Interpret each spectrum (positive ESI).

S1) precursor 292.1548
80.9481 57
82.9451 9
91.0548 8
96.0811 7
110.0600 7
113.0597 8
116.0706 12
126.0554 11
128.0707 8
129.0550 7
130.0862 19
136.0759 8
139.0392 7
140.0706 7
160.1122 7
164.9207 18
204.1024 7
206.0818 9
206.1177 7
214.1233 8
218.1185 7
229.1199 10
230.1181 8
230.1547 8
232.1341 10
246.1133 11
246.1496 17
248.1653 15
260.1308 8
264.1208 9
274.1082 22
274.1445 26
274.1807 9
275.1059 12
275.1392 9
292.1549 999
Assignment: Composition C16H22NO4+; not identified further. This scan alone may not settle the call. RT = 46 s.
Assigned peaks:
  91.0548 C7H7+
  96.0811 C6H10N+
  110.0600 C6H8NO+
  113.0597 C6H9O2+
  116.0706 C5H10NO2+
  126.0554 C6H8NO2+
  128.0707 C6H10NO2+
  129.0550 C6H9O3+
  130.0862 C6H12NO2+
  136.0759 C8H10NO+
  139.0392 C7H7O3+
  140.0706 C7H10NO2+
  160.1122 C11H14N+
  204.1024 C12H14NO2+ (loss of C4H8O2)
  206.0818 C11H12NO3+ (loss of C5H10O)
  206.1177 C12H16NO2+ (loss of C4H6O2)
  214.1233 C14H16NO+ (loss of C2H6O3)
  218.1185 C13H16NO2+ (loss of C3H6O2)
  230.1181 C14H16NO2+ (loss of C2H6O2)
  230.1547 C15H20NO+ (loss of CH2O3)
  232.1341 C14H18NO2+ (loss of C2H4O2)
  246.1133 C14H16NO3+ (loss of C2H6O)
  246.1496 C15H20NO2+ (loss of CH2O2)
  248.1653 C15H22NO2+ (loss of CO2)
  274.1445 C16H20NO3+ (loss of H2O)
  292.1549 C16H22NO4+ (precursor)

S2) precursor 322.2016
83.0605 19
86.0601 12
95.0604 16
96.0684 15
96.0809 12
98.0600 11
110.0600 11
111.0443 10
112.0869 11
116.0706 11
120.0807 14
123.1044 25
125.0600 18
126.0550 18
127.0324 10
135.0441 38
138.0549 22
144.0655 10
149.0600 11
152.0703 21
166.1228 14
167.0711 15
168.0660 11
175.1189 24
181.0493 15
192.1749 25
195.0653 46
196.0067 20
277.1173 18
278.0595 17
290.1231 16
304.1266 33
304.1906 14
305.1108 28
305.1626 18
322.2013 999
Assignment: Ion C18H28NO4+, likely [M+H]+ of C18H27NO4; structure open. RT = 75 s.
Assigned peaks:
  86.0601 C4H8NO+
  96.0809 C6H10N+
  98.0600 C5H8NO+
  110.0600 C6H8NO+
  111.0443 C6H7O2+
  116.0706 C5H10NO2+
  120.0807 C8H10N+
  125.0600 C7H9O2+
  126.0550 C6H8NO2+
  135.0441 C8H7O2+
  138.0549 C7H8NO2+
  144.0655 C6H10NO3+
  149.0600 C9H9O2+
  152.0703 C8H10NO2+
  166.1228 C10H16NO+
  167.0711 C9H11O3+
  168.0660 C8H10NO3+
  181.0493 C9H9O4+
  192.1749 C13H22N+
  195.0653 C10H11O4+
  304.1906 C18H26NO3+ (loss of H2O)
  322.2013 C18H28NO4+ (precursor)

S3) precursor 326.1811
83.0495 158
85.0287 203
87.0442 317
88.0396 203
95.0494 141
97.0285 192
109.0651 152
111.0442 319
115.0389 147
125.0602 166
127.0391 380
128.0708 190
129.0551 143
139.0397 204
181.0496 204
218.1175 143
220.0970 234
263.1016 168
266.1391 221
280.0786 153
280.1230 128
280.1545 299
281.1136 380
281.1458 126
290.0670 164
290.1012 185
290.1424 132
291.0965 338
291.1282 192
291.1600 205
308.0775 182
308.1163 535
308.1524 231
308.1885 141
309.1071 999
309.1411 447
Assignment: Tentative composition C13H28NO8+. This spectrum alone may not be enough to confirm it. RT = 77 s

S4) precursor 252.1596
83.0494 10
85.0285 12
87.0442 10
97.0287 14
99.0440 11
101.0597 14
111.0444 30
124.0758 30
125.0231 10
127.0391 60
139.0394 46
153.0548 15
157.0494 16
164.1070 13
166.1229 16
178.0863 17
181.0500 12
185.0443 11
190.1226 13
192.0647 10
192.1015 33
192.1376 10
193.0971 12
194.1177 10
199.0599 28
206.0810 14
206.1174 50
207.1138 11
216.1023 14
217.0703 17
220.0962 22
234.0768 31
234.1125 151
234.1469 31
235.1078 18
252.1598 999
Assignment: Tentative composition C14H22NO3+. This scan alone may not settle the call. RT = 70 s

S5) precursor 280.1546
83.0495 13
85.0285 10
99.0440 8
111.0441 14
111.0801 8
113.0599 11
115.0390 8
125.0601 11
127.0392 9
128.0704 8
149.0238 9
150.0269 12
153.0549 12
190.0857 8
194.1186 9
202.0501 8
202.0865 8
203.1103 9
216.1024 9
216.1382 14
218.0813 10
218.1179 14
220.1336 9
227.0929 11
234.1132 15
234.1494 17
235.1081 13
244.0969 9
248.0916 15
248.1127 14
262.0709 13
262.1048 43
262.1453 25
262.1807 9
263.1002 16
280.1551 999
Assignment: Tentative composition C15H22NO4+. RT = 78 s.
Assigned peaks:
  83.0495 C5H7O+
  85.0285 C4H5O2+
  99.0440 C5H7O2+
  111.0441 C6H7O2+
  111.0801 C7H11O+
  113.0599 C6H9O2+
  115.0390 C5H7O3+
  125.0601 C7H9O2+
  127.0392 C6H7O3+
  128.0704 C6H10NO2+
  149.0238 C8H5O3+
  153.0549 C8H9O3+
  190.0857 C11H12NO2+ (loss of C4H10O2)
  194.1186 C11H16NO2+ (loss of C4H6O2)
  202.0865 C12H12NO2+ (loss of C3H10O2)
  216.1024 C13H14NO2+ (loss of C2H8O2)
  216.1382 C14H18NO+ (loss of CH2O2 + H2O)
  218.0813 C12H12NO3+ (loss of C3H10O)
  218.1179 C13H16NO2+ (loss of C2H6O2)
  220.1336 C13H18NO2+ (loss of C2H4O2)
  234.1132 C13H16NO3+ (loss of C2H6O)
  234.1494 C14H20NO2+ (loss of CH2O2)
  280.1551 C15H22NO4+ (precursor)

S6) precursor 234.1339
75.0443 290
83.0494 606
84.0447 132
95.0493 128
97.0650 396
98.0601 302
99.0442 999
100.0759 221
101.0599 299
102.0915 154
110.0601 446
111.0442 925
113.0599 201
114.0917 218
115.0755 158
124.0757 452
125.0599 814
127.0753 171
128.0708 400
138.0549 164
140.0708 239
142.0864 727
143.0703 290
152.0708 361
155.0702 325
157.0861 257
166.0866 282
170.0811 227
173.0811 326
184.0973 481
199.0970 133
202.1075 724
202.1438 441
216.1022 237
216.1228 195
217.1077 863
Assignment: Tentatively N-(4-hydroxy-2,5-dimethoxy-6-methyloxan-3-yl)acetamide, COC1OC(C)C(OC)C(O)C1NC(C)=O or a related isomer (C10H19NO5, [M+H]+). Class: Organooxygen compounds. RT = 75 s.
Assigned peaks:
  75.0443 C3H7O2+
  83.0494 C5H7O+
  84.0447 C4H6NO+
  95.0493 C6H7O+
  97.0650 C6H9O+
  98.0601 C5H8NO+
  99.0442 C5H7O2+
  100.0759 C5H10NO+
  101.0599 C5H9O2+
  102.0915 C5H12NO+
  110.0601 C6H8NO+
  111.0442 C6H7O2+
  113.0599 C6H9O2+
  114.0917 C6H12NO+
  115.0755 C6H11O2+
  124.0757 C7H10NO+
  125.0599 C7H9O2+
  127.0753 C7H11O2+
  128.0708 C6H10NO2+
  138.0549 C7H8NO2+ (loss of C3H12O3)
  140.0708 C7H10NO2+ (loss of C3H10O3)
  142.0864 C7H12NO2+ (loss of C3H8O3)
  143.0703 C7H11O3+ (loss of C3H9NO2)
  152.0708 C8H10NO2+ (loss of C2H10O3)
  155.0702 C8H11O3+ (loss of C2H9NO2)
  157.0861 C8H13O3+ (loss of C2H7NO2)
  166.0866 C9H12NO2+ (loss of CH8O3)
  170.0811 C8H12NO3+ (loss of C2H8O2)
  173.0811 C8H13O4+ (loss of C2H7NO)
  184.0973 C9H14NO3+ (loss of CH6O2)
  199.0970 C10H15O4+ (loss of H2O + NH3)
  202.1075 C9H16NO4+ (loss of CH4O)
  216.1228 C10H18NO4+ (loss of H2O)
  217.1077 C10H17O5+ (loss of NH3)

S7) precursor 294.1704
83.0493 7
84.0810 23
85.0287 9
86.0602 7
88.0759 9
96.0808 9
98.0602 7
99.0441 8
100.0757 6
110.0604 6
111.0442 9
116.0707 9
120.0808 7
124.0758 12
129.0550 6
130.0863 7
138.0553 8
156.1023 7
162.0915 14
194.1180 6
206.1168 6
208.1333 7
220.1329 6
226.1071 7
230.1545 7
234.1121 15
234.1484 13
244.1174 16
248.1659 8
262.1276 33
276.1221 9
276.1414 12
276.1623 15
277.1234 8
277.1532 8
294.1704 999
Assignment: Tentative composition C16H24NO4+. RT = 40 s.
Assigned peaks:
  83.0493 C5H7O+
  84.0810 C5H10N+
  85.0287 C4H5O2+
  86.0602 C4H8NO+
  88.0759 C4H10NO+
  96.0808 C6H10N+
  98.0602 C5H8NO+
  99.0441 C5H7O2+
  100.0757 C5H10NO+
  110.0604 C6H8NO+
  111.0442 C6H7O2+
  116.0707 C5H10NO2+
  120.0808 C8H10N+
  124.0758 C7H10NO+
  129.0550 C6H9O3+
  130.0863 C6H12NO2+
  138.0553 C7H8NO2+
  156.1023 C8H14NO2+
  162.0915 C10H12NO+
  194.1180 C11H16NO2+
  206.1168 C12H16NO2+ (loss of C4H8O2)
  208.1333 C12H18NO2+ (loss of C4H6O2)
  220.1329 C13H18NO2+ (loss of C3H6O2)
  226.1071 C11H16NO4+ (loss of C5H8)
  230.1545 C15H20NO+ (loss of CH2O2 + H2O)
  234.1121 C13H16NO3+ (loss of C3H8O)
  234.1484 C14H20NO2+ (loss of C2H4O2)
  294.1704 C16H24NO4+ (precursor)

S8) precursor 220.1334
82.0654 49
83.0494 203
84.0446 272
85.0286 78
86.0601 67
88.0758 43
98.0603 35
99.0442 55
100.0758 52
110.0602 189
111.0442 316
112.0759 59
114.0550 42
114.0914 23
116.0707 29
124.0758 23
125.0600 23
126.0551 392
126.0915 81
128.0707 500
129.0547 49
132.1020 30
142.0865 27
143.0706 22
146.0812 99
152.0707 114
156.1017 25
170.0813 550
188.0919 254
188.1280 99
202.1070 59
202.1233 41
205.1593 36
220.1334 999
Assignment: Ion C13H18NO2+, likely [M+H]+ of C13H17NO2; structure open. RT = 66 s.
Assigned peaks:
  82.0654 C5H8N+
  83.0494 C5H7O+
  84.0446 C4H6NO+
  85.0286 C4H5O2+
  86.0601 C4H8NO+
  88.0758 C4H10NO+
  98.0603 C5H8NO+
  99.0442 C5H7O2+
  100.0758 C5H10NO+
  110.0602 C6H8NO+
  111.0442 C6H7O2+
  112.0759 C6H10NO+
  114.0550 C5H8NO2+
  114.0914 C6H12NO+
  116.0707 C5H10NO2+
  124.0758 C7H10NO+ (loss of C6H8O)
  125.0600 C7H9O2+ (loss of C6H9N)
  126.0551 C6H8NO2+ (loss of C7H10)
  126.0915 C7H12NO+ (loss of C6H6O)
  128.0707 C6H10NO2+ (loss of C7H8)
  132.1020 C6H14NO2+ (loss of C7H4)
  142.0865 C7H12NO2+ (loss of C6H6)
  152.0707 C8H10NO2+ (loss of C5H8)
  156.1017 C8H14NO2+ (loss of C5H4)
  202.1233 C13H16NO+ (loss of H2O)
  220.1334 C13H18NO2+ (precursor)

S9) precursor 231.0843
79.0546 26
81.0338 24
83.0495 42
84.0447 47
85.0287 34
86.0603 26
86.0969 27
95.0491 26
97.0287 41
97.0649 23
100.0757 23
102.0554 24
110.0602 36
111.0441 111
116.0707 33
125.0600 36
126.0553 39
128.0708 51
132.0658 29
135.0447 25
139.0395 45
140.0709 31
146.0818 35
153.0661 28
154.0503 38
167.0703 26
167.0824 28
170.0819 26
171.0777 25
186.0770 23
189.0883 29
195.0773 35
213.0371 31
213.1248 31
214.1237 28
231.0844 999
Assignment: Low-mass fragments fit 154.0503 C7H8NO3+, 153.0661 C7H9N2O2+, 140.0709 C7H10NO2+, 128.0708 C6H10NO2+, 126.0553 C6H8NO2+, 110.0602 C6H8NO+, 102.0554 C4H8NO2+, 100.0757 C5H10NO+, 95.0491 C6H7O+, 86.0603 C4H8NO+, 84.0447 C4H6NO+, 81.0338 C5H5O+, 79.0546 C6H7+. No formula scored well. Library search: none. RT = 48 s

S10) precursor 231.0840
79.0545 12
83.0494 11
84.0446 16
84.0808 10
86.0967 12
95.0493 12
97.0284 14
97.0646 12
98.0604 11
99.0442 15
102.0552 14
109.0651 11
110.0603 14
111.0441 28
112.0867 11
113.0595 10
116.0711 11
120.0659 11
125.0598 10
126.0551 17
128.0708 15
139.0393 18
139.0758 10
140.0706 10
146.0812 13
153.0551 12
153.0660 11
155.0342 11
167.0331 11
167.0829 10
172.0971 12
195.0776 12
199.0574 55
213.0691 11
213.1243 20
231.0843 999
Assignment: Losses from the precursor: CH4O to 199.0574. Low-mass fragments fit 155.0342 C7H7O4+, 153.0660 C7H9N2O2+, 140.0706 C7H10NO2+, 128.0708 C6H10NO2+, 126.0551 C6H8NO2+, 120.0659 C4H10NO3+, 112.0867 C5H10N3+, 110.0603 C6H8NO+, 102.0552 C4H8NO2+, 98.0604 C5H8NO+, 95.0493 C6H7O+, 84.0808 C5H10N+, 84.0446 C4H6NO+, 79.0545 C6H7+. No formula scored well. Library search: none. RT = 56 s

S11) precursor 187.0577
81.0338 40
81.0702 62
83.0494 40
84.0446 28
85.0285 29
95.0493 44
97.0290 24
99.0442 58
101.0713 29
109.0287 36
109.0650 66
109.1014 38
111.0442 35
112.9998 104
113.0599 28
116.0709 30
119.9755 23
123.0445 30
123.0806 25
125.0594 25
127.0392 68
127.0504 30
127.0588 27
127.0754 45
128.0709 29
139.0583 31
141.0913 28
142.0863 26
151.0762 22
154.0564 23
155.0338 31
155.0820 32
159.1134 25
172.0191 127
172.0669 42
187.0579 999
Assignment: Composition C6H12NaO5+; not identified further. This scan alone may not settle the call. RT = 49 s

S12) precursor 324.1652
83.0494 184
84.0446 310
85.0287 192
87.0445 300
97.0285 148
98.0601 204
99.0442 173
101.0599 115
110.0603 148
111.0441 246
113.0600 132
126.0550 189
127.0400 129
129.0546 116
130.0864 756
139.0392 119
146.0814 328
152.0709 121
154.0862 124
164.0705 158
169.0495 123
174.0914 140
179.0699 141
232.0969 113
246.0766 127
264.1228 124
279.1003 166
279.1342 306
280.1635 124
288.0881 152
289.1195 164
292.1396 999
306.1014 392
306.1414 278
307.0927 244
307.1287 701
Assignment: Tentative composition C13H26NO8+. RT = 67 s.
Assigned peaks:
  83.0494 C5H7O+
  84.0446 C4H6NO+
  85.0287 C4H5O2+
  87.0445 C4H7O2+
  97.0285 C5H5O2+
  98.0601 C5H8NO+
  99.0442 C5H7O2+
  101.0599 C5H9O2+
  110.0603 C6H8NO+
  111.0441 C6H7O2+
  113.0600 C6H9O2+
  126.0550 C6H8NO2+
  127.0400 C6H7O3+
  129.0546 C6H9O3+
  130.0864 C6H12NO2+
  139.0392 C7H7O3+
  146.0814 C6H12NO3+
  152.0709 C8H10NO2+
  154.0862 C8H12NO2+
  164.0705 C9H10NO2+
  169.0495 C8H9O4+
  174.0914 C11H12NO+
  179.0699 C10H11O3+
  292.1396 C12H22NO7+ (loss of CH4O)

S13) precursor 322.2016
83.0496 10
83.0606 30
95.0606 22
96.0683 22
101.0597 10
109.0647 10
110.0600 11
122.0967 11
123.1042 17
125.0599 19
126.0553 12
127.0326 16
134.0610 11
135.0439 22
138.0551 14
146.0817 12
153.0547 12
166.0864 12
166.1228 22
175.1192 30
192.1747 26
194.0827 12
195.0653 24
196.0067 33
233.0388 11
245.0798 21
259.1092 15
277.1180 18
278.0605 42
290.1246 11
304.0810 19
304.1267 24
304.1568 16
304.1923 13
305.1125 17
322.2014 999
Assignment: Tentative composition C18H28NO4+. This scan alone may not settle the call. RT = 82 s

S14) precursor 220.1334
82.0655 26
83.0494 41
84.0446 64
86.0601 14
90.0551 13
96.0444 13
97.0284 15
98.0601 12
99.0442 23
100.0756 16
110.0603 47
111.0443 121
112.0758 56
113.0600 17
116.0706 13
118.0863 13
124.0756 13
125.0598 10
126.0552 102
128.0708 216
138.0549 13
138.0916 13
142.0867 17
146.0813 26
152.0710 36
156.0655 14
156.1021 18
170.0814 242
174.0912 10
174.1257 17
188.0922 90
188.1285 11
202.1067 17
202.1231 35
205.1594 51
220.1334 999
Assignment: Ion C13H18NO2+, likely [M+H]+ of C13H17NO2; structure open. RT = 83 s.
Assigned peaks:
  82.0655 C5H8N+
  83.0494 C5H7O+
  84.0446 C4H6NO+
  86.0601 C4H8NO+
  90.0551 C3H8NO2+
  96.0444 C5H6NO+
  97.0284 C5H5O2+
  98.0601 C5H8NO+
  99.0442 C5H7O2+
  100.0756 C5H10NO+
  110.0603 C6H8NO+
  111.0443 C6H7O2+
  112.0758 C6H10NO+
  113.0600 C6H9O2+
  116.0706 C5H10NO2+
  118.0863 C5H12NO2+
  124.0756 C7H10NO+ (loss of C6H8O)
  125.0598 C7H9O2+ (loss of C6H9N)
  126.0552 C6H8NO2+ (loss of C7H10)
  128.0708 C6H10NO2+ (loss of C7H8)
  138.0549 C7H8NO2+ (loss of C6H10)
  138.0916 C8H12NO+ (loss of C5H6O)
  142.0867 C7H12NO2+ (loss of C6H6)
  152.0710 C8H10NO2+ (loss of C5H8)
  156.1021 C8H14NO2+ (loss of C5H4)
  174.0912 C11H12NO+ (loss of C2H6O)
  202.1231 C13H16NO+ (loss of H2O)
  220.1334 C13H18NO2+ (precursor)

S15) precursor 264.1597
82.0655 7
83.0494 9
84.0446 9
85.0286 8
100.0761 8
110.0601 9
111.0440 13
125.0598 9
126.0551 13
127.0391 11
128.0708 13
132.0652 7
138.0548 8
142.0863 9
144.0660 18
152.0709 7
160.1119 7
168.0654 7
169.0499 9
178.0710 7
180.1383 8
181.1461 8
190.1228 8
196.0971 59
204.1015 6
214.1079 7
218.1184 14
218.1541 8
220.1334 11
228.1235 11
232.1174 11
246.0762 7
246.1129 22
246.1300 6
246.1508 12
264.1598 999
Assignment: Tentative composition C15H22NO3+. RT = 50 s.
Assigned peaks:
  82.0655 C5H8N+
  83.0494 C5H7O+
  84.0446 C4H6NO+
  85.0286 C4H5O2+
  100.0761 C5H10NO+
  110.0601 C6H8NO+
  111.0440 C6H7O2+
  125.0598 C7H9O2+
  126.0551 C6H8NO2+
  127.0391 C6H7O3+
  128.0708 C6H10NO2+
  132.0652 C5H10NO3+
  138.0548 C7H8NO2+
  142.0863 C7H12NO2+
  144.0660 C6H10NO3+
  152.0709 C8H10NO2+
  160.1119 C11H14N+
  168.0654 C8H10NO3+ (loss of C7H12)
  180.1383 C11H18NO+ (loss of C4H4O2)
  190.1228 C12H16NO+ (loss of C3H6O2)
  196.0971 C10H14NO3+ (loss of C5H8)
  204.1015 C12H14NO2+ (loss of C3H8O)
  218.1184 C13H16NO2+ (loss of C2H6O)
  218.1541 C14H20NO+ (loss of CH2O2)
  220.1334 C13H18NO2+ (loss of C2H4O)
  264.1598 C15H22NO3+ (precursor)

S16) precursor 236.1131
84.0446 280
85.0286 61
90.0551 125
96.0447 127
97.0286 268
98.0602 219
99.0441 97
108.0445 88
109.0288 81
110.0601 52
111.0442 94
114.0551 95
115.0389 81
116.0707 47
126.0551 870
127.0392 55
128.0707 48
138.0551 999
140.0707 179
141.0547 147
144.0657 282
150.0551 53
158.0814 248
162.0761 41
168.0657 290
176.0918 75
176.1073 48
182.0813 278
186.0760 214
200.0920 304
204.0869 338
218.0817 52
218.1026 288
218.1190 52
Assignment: [M+H]+ of C9H17NO6; probably Methyl 2-acetamido-2-deoxy-glucopyranoside, COC1OC(CO)C(O)C(O)C1NC(C)=O or a near isomer. RT = 50 s.
Assigned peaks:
  84.0446 C4H6NO+
  85.0286 C4H5O2+
  90.0551 C3H8NO2+
  96.0447 C5H6NO+
  97.0286 C5H5O2+
  98.0602 C5H8NO+
  99.0441 C5H7O2+
  108.0445 C6H6NO+
  109.0288 C6H5O2+
  110.0601 C6H8NO+
  111.0442 C6H7O2+
  114.0551 C5H8NO2+
  115.0389 C5H7O3+
  116.0707 C5H10NO2+
  126.0551 C6H8NO2+
  127.0392 C6H7O3+
  128.0707 C6H10NO2+
  138.0551 C7H8NO2+ (loss of C2H10O4)
  140.0707 C7H10NO2+ (loss of C2H8O4)
  141.0547 C7H9O3+ (loss of C2H9NO3)
  144.0657 C6H10NO3+ (loss of C3H8O3)
  150.0551 C8H8NO2+ (loss of CH10O4)
  158.0814 C7H12NO3+ (loss of C2H6O3)
  162.0761 C6H12NO4+ (loss of C3H6O2)
  168.0657 C8H10NO3+ (loss of CH8O3)
  176.0918 C7H14NO4+ (loss of C2H4O2)
  182.0813 C9H12NO3+ (loss of 3 H2O)
  186.0760 C8H12NO4+ (loss of CH6O2)
  200.0920 C9H14NO4+ (loss of 2 H2O)
  204.0869 C8H14NO5+ (loss of CH4O)
  218.1026 C9H16NO5+ (loss of H2O)

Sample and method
Source given for the study: Ocean Environmental Samples
Acquired on: Q Exactive
Study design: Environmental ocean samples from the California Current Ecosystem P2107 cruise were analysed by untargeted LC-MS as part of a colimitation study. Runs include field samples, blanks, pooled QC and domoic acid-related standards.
Method: Q Exactive
Data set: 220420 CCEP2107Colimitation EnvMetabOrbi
